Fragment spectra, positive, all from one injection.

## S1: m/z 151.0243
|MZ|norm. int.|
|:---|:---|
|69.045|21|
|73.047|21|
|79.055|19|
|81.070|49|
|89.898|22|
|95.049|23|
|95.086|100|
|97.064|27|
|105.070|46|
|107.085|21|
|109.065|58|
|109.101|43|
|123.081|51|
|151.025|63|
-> Formula: undetermined. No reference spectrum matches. RT 0.3 min.

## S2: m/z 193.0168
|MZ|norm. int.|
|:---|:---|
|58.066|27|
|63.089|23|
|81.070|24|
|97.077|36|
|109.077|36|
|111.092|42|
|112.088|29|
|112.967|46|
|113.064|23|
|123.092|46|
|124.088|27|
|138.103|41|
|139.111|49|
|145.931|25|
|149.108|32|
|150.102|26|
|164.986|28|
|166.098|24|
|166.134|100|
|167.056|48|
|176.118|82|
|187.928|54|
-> Reads as siloxane background ion. A better scan would help confirm this. Estimated probability 0.93. RT 0.3 min.

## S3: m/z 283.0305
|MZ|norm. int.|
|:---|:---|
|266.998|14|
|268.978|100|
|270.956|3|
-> Reads as inorganic or metal-containing ion. Estimated probability 0.80. RT 0.3 min.

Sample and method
Sample origin: Scytonema hofmannii PCC 7110
Acquired on: Q Exactive HF
Extract: methanol-water (4:1)
Method: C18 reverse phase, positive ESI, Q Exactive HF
Material: cell pellet
Study: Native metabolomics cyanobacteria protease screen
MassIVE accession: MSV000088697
